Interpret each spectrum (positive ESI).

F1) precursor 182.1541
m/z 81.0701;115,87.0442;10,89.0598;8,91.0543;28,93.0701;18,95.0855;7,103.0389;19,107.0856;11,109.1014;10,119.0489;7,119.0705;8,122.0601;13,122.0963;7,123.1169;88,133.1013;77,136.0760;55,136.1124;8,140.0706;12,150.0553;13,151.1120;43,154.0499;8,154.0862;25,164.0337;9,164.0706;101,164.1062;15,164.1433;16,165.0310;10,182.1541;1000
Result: Ion C11H20NO+, likely [M+H]+ of C11H19NO; structure open. RT 69 s.
Peaks:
- 81.0701 = C6H9+
- 91.0543 = C7H7+ (loss of C4H13NO)
- 93.0701 = C7H9+ (loss of C4H11NO)
- 95.0855 = C7H11+ (loss of C4H9NO)
- 107.0856 = C8H11+ (loss of C3H9NO)
- 109.1014 = C8H13+ (loss of C3H7NO)
- 122.0963 = C8H12N+ (loss of C3H8O)
- 123.1169 = C9H15+ (loss of C2H5NO)
- 133.1013 = C10H13+ (loss of CH7NO)
- 136.1124 = C9H14N+ (loss of C2H6O)
- 151.1120 = C10H15O+ (loss of CH5N)
- 164.1433 = C11H18N+ (loss of H2O)
- 182.1541 = precursor

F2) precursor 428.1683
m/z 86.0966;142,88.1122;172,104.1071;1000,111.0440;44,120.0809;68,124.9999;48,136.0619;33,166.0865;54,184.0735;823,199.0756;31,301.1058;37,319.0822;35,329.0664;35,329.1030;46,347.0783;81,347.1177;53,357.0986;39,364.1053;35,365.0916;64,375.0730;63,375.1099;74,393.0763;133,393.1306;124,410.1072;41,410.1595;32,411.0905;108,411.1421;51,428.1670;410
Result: Losses from the precursor: H2O + NH3 to 393.1306. Low-mass fragments fit 166.0865 C9H12NO2+, 120.0809 C8H10N+, 104.1071 C5H14NO+, 88.1122 C5H14N+, 86.0966 C5H12N+. Tentative formulas, best first: C16H31NO10P+ (68% of fragment height); C21H27NNaO7+ (68% of fragment height). RT 69 s.

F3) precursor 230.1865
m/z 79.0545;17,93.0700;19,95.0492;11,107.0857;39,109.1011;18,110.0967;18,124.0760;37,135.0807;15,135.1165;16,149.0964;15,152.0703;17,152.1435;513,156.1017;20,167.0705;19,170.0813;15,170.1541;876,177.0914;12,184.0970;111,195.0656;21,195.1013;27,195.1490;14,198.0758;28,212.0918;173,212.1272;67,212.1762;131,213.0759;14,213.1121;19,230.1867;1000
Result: Ion C11H24N3O2+, likely [M+H]+ of C11H23N3O2; structure open. RT 186 s.
Peaks:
- 107.0857 = C8H11+
- 124.0760 = C7H10NO+
- 152.1435 = C10H18N+ (loss of CH6N2O2)
- 170.1541 = C10H20NO+ (loss of CH4N2O)
- 212.1762 = C11H22N3O+ (loss of H2O)
- 230.1867 = precursor

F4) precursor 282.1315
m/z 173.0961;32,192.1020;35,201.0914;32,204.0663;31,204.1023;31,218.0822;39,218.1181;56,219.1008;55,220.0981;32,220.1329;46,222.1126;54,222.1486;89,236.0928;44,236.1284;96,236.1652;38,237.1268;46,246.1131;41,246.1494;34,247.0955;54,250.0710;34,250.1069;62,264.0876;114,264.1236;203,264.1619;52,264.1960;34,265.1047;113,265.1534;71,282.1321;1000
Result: The ion is C12H21NNaO5+. This ion alone may not settle the call. RT 220 s.

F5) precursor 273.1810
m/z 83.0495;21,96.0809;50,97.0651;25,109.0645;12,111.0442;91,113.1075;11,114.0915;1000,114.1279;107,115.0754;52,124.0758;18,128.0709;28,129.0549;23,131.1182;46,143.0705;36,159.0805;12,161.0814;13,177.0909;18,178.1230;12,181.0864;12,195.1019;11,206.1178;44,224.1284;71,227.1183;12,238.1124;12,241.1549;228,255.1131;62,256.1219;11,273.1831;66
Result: Ion C13H25N2O4+, likely [M+H]+ of C13H24N2O4; structure open. RT 229 s.
Candidates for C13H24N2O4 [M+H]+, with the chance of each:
- 7% NC(=O)CCCCCNC(=O)CCCCCC(=O)O (in silico)
- 5% COC(=O)CCCCC(=O)NCCCCCC(N)=O (in silico)
- 88% other
Peaks:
- 96.0809 = C6H10N+
- 111.0442 = C6H7O2+
- 114.0915 = C6H12NO+
- 114.1279 = C7H16N+
- 115.0754 = C6H11O2+
- 131.1182 = C6H15N2O+
- 206.1178 = C12H16NO2+ (loss of CH9NO2)
- 224.1284 = C12H18NO3+ (loss of CH7NO)
- 241.1549 = C12H21N2O3+ (loss of CH4O)
- 273.1831 = precursor

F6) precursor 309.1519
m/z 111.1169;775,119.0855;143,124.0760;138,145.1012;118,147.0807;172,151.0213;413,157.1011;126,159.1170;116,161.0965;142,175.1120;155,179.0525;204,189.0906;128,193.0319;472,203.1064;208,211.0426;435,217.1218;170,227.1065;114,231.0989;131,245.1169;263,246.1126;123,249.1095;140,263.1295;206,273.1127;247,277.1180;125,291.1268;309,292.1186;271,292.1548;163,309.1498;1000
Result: Low-mass fragments fit 159.1170 C12H15+, 157.1011 C12H13+, 145.1012 C11H13+, 124.0760 C7H10NO+, 119.0855 C9H11+, 111.1169 C8H15+. Tentative formulas, best first: C17H25O3S+ (60% of fragment height). RT 272 s.

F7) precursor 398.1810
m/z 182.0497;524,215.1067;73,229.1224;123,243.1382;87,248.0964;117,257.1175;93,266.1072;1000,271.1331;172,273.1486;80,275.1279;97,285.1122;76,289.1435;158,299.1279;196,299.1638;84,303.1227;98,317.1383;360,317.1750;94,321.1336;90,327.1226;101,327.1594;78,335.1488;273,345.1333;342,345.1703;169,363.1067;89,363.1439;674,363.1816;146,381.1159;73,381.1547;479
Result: Ion C19H28NO8+, likely [M+NH4]+ of C19H24O8; structure open. RT 296 s.
Peaks:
- 215.1067 = C14H15O2+
- 229.1224 = C15H17O2+
- 243.1382 = C16H19O2+
- 257.1175 = C16H17O3+
- 271.1331 = C17H19O3+
- 273.1486 = C17H21O3+
- 275.1279 = C16H19O4+
- 285.1122 = C17H17O4+
- 289.1435 = C17H21O4+
- 299.1279 = C18H19O4+ (loss of CH9NO4)
- 303.1227 = C17H19O5+ (loss of C2H9NO3)
- 317.1383 = C18H21O5+ (loss of CH7NO3)
- 321.1336 = C17H21O6+ (loss of C2H7NO2)
- 327.1226 = C19H19O5+ (loss of H9NO3)
- 335.1488 = C18H23O6+ (loss of CH5NO2)
- 345.1333 = C19H21O6+ (loss of 2 H2O + NH3)
- 363.1439 = C19H23O7+ (loss of H2O + NH3)
- 381.1547 = C19H25O8+ (loss of NH3)

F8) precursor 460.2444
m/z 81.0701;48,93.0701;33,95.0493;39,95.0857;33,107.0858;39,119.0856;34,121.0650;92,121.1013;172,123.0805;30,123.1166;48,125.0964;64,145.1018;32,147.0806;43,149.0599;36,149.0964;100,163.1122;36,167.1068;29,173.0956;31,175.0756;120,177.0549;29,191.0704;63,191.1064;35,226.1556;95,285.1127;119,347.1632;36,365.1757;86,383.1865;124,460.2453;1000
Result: Tentative formulas, best first: C24H34N3O6+ (100% of fragment height). Top candidate: [M+H]+ of C24H33N3O6. Under C24H34N3O6+: fragment formulas: 383.1865 C23H27O5+, 365.1757 C23H25O4+, 285.1127 C17H17O4+, 226.1556 C11H20N3O2+, 191.1064 C12H15O2+, 191.0704 C11H11O3+, 177.0549 C10H9O3+, 175.0756 C11H11O2+, 173.0956 C12H13O+, 167.1068 C10H15O2+, 163.1122 C11H15O+, 149.0964 C10H13O+, 149.0599 C9H9O2+, 147.0806 C10H11O+, 145.1018 C11H13+, 125.0964 C8H13O+, 123.1166 C9H15+, 123.0805 C8H11O+, 121.1013 C9H13+, 121.0650 C8H9O+, 119.0856 C9H11+, 107.0858 C8H11+, 95.0857 C7H11+, 95.0493 C6H7O+, 93.0701 C7H9+, 81.0701 C6H9+. RT 403 s.

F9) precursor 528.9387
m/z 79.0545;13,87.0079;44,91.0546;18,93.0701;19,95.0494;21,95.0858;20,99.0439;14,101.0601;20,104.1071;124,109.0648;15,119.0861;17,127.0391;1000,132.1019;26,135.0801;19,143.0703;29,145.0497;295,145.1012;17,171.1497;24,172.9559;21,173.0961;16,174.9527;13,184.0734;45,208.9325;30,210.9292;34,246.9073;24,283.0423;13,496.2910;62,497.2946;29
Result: Low-mass fragments fit 145.0497 C6H9O4+, 127.0391 C6H7O3+, 104.1071 C5H14NO+. RT 427 s.

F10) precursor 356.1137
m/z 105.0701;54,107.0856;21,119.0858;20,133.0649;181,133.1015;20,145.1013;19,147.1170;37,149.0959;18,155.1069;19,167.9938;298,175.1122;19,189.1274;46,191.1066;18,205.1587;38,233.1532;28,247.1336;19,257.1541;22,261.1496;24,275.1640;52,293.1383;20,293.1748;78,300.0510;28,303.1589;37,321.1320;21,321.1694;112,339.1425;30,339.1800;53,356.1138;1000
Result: Probably not a sample metabolite as such: calcium adduct ion, CaC12H27NO6Cl+. RT 435 s.

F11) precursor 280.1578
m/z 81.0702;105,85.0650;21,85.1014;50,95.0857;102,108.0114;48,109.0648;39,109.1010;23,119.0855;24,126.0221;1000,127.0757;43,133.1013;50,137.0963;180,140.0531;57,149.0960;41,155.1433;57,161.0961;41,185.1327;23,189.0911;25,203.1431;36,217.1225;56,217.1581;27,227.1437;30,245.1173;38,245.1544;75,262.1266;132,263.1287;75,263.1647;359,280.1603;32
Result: Likely Tau-C10:0, CCCCCCCCCC(=O)NCCS(=O)(=O)O or a close isomer (C12H25NO4S, [M+H]+). RT 457 s.
Candidates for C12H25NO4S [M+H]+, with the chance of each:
- 14% Tau-C10:0, CCCCCCCCCC(=O)NCCS(=O)(=O)O
- 86% other
Peaks:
- 81.0702 = C6H9+
- 85.1014 = C6H13+
- 95.0857 = C7H11+
- 108.0114 = C2H6NO2S+
- 126.0221 = C2H8NO3S+
- 127.0757 = C7H11O2+
- 133.1013 = C10H13+
- 137.0963 = C9H13O+
- 140.0531 = C7H10NS+
- 149.0960 = C10H13O+
- 155.1433 = C10H19O+
- 161.0961 = C11H13O+
- 280.1603 = precursor

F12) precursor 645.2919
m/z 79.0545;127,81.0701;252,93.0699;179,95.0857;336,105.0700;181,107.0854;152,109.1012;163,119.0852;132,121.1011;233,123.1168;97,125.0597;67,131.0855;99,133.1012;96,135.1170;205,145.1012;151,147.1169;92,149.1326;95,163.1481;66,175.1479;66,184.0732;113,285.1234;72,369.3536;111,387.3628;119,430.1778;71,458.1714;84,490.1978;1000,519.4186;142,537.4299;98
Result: Low-mass fragments fit 163.1481 C12H19+, 149.1326 C11H17+, 147.1169 C11H15+, 145.1012 C11H13+, 135.1170 C10H15+, 133.1012 C10H13+, 131.0855 C10H11+, 125.0597 C7H9O2+, 123.1168 C9H15+, 121.1011 C9H13+, 119.0852 C9H11+, 109.1012 C8H13+, 107.0854 C8H11+, 105.0700 C8H9+, 95.0857 C7H11+, 93.0699 C7H9+, 81.0701 C6H9+, 79.0545 C6H7+. Tentative formulas, best first: C35H41N4O8+ (84% of fragment height). RT 503 s.

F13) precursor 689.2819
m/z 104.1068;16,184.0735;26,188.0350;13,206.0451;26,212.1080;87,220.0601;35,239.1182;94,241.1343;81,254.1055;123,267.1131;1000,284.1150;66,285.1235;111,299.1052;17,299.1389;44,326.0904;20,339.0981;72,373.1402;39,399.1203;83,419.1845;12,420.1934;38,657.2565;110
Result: Ion formula probably C36H41N4O10+. RT 508 s.
Peaks:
- 212.1080 = C14H14NO+
- 239.1182 = C15H15N2O+
- 241.1343 = C15H17N2O+
- 254.1055 = C15H14N2O2+•
- 267.1131 = C16H15N2O2+
- 285.1235 = C16H17N2O3+
- 299.1389 = C17H19N2O3+
- 339.0981 = C18H15N2O5+
- 657.2565 = C35H37N4O9+ (loss of CH4O)

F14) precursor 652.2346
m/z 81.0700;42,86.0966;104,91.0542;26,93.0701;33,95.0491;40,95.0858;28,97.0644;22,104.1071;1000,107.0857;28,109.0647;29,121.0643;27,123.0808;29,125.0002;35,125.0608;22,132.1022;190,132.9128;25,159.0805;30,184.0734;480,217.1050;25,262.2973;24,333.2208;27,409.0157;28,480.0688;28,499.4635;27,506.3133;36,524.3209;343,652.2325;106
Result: Low-mass fragments fit 132.1022 C6H14NO2+, 104.1071 C5H14NO+, 86.0966 C5H12N+. RT 511 s.

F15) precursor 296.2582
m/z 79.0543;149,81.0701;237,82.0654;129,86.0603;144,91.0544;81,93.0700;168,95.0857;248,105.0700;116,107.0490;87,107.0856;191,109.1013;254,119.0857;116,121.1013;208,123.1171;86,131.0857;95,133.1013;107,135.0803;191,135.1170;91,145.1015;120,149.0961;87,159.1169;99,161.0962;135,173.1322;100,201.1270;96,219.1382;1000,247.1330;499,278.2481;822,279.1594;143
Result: Ion formula probably C18H34NO2+. RT 539 s.
Peaks:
- 79.0543 = C6H7+
- 81.0701 = C6H9+
- 82.0654 = C5H8N+
- 86.0603 = C4H8NO+
- 91.0544 = C7H7+
- 93.0700 = C7H9+
- 95.0857 = C7H11+
- 105.0700 = C8H9+
- 107.0490 = C7H7O+
- 107.0856 = C8H11+
- 109.1013 = C8H13+
- 119.0857 = C9H11+
- 121.1013 = C9H13+
- 123.1171 = C9H15+
- 131.0857 = C10H11+
- 133.1013 = C10H13+
- 135.0803 = C9H11O+
- 135.1170 = C10H15+
- 145.1015 = C11H13+
- 149.0961 = C10H13O+
- 159.1169 = C12H15+
- 161.0962 = C11H13O+
- 278.2481 = C18H32NO+ (loss of H2O)

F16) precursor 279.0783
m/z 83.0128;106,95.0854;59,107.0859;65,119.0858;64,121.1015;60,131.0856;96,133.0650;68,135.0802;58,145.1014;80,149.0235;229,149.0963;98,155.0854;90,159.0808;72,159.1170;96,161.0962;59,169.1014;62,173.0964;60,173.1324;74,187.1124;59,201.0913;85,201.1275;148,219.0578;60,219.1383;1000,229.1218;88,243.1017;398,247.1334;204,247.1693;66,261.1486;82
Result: Losses from the precursor: HCl to 243.1017. Low-mass fragments fit 169.1014 C13H13+, 159.1170 C12H15+, 155.0854 C12H11+, 149.0963 C10H13O+, 145.1014 C11H13+, 135.0802 C9H11O+, 131.0856 C10H11+, 121.1015 C9H13+, 119.0858 C9H11+, 107.0859 C8H11+, 95.0854 C7H11+, 83.0128 C4H3O2+. RT 545 s.

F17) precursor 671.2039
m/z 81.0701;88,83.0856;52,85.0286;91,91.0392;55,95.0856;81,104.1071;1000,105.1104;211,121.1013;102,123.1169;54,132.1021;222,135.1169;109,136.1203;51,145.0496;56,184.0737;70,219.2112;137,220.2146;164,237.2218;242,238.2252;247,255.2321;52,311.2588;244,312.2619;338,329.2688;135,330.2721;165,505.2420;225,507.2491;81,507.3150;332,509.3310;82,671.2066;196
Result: Low-mass fragments fit 145.0496 C6H9O4+, 135.1169 C10H15+, 132.1021 C6H14NO2+, 123.1169 C9H15+, 121.1013 C9H13+, 104.1071 C5H14NO+, 95.0856 C7H11+, 91.0392 C3H7O3+, 85.0286 C4H5O2+, 83.0856 C6H11+, 81.0701 C6H9+. RT 569 s.

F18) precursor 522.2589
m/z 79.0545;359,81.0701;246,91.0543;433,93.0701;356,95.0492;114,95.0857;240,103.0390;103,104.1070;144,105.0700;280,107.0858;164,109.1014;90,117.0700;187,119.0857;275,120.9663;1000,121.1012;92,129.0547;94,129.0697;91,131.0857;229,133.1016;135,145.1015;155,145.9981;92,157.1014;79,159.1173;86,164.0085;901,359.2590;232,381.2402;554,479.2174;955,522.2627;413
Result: The ion is C25H42NNaO7P+. RT 569 s.
Peaks:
- 79.0545 = C6H7+
- 81.0701 = C6H9+
- 91.0543 = C7H7+
- 93.0701 = C7H9+
- 95.0492 = C6H7O+
- 95.0857 = C7H11+
- 103.0390 = C4H7O3+
- 104.1070 = C5H14NO+
- 105.0700 = C8H9+
- 107.0858 = C8H11+
- 109.1014 = C8H13+
- 117.0700 = C9H9+
- 119.0857 = C9H11+
- 121.1012 = C9H13+
- 129.0547 = C6H9O3+
- 129.0697 = C10H9+
- 131.0857 = C10H11+
- 133.1016 = C10H13+
- 145.1015 = C11H13+
- 145.9981 = C2H6NNaO3P+
- 157.1014 = C12H13+
- 159.1173 = C12H15+
- 164.0085 = C2H8NNaO4P+
- 359.2590 = C23H35O3+
- 381.2402 = C23H34NaO3+
- 479.2174 = C23H37NaO7P+ (loss of C2H5N)
- 522.2627 = precursor

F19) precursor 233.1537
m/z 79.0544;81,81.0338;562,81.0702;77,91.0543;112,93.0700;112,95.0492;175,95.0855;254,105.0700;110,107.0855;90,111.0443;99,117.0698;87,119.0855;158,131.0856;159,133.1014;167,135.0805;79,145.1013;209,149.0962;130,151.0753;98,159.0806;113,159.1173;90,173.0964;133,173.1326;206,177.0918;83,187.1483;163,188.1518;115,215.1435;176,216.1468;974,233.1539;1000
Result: The ion is C15H21O2+. RT 590 s.
Peaks:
- 79.0544 = C6H7+
- 81.0338 = C5H5O+
- 81.0702 = C6H9+
- 91.0543 = C7H7+
- 93.0700 = C7H9+
- 95.0492 = C6H7O+
- 95.0855 = C7H11+
- 105.0700 = C8H9+
- 107.0855 = C8H11+
- 111.0443 = C6H7O2+
- 117.0698 = C9H9+
- 119.0855 = C9H11+
- 131.0856 = C10H11+
- 133.1014 = C10H13+
- 135.0805 = C9H11O+ (loss of C6H10O)
- 145.1013 = C11H13+ (loss of C4H8O2)
- 149.0962 = C10H13O+ (loss of C5H8O)
- 151.0753 = C9H11O2+ (loss of C6H10)
- 159.0806 = C11H11O+ (loss of C4H10O)
- 159.1173 = C12H15+ (loss of C3H6O2)
- 173.0964 = C12H13O+ (loss of C3H8O)
- 173.1326 = C13H17+ (loss of C2H4O2)
- 177.0918 = C11H13O2+ (loss of C4H8)
- 187.1483 = C14H19+ (loss of CH2O2)
- 215.1435 = C15H19O+ (loss of H2O)
- 233.1539 = precursor

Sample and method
Source given for the study: Ocean Environmental Samples
Mass spectrometer: Q Exactive
Method: Q Exactive
Dataset: 220420 EcoHABMBARI0421 EnvMetabOrbi
Repository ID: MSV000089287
